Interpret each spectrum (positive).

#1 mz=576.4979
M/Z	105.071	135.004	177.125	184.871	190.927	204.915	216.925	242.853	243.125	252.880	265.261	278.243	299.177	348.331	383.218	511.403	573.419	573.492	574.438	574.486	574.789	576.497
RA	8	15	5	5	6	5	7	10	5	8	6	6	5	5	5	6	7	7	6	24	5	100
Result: Best ion formula, uncertain: C36H66NO4+. This ion alone may not settle the call. RT = 518 s

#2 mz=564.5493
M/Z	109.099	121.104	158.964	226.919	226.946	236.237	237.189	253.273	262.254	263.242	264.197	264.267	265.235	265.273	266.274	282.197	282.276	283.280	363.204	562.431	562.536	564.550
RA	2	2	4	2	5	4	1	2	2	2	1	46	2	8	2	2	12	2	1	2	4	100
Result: Ranked ion formulas (unconfirmed): C40H70N+ (score 0.71, explains 42%). The first would be C40H69N as [M+H]+. Under C40H70N+: main product ions: 264.267 C18H34N+, 262.254 C18H32N+, 236.237 C16H30N+. RT = 535 s

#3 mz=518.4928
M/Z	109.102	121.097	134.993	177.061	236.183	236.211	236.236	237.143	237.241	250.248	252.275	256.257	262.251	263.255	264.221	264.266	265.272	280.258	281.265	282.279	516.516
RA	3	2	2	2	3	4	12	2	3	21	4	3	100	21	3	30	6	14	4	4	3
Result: Tentatively the lipid Cer 34:2;O2 (C34H65NO3, [M+H-H2O]+). A better scan would help confirm this. (p = 0.57). RT = 542 s.
Annotated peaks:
- 236.236 C16H30N+
- 262.251 C18H32N+
- 264.266 C18H34N+
- 282.279 C18H36NO+

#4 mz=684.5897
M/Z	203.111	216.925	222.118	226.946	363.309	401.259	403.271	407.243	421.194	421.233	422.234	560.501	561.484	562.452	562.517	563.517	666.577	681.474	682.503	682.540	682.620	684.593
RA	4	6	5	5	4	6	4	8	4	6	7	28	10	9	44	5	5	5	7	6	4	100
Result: Best ion formula, uncertain: C44H78NO4+. This ion alone may not settle the call. (p = 0.58). RT = 577 s.
Annotated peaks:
- 560.501 C36H66NO3+
- 561.484 C36H65O4+
- 562.517 C36H68NO3+
- 666.577 C44H76NO3+ (loss of H2O)
- 684.593 C44H78NO4+ precursor

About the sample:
Source given for the study: animalia
Instrument: maXis
Preparation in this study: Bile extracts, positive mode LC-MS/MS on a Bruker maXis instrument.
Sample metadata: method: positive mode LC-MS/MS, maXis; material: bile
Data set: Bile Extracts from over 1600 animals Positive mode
Tags: Bile Acids, Animals, Bile Salts
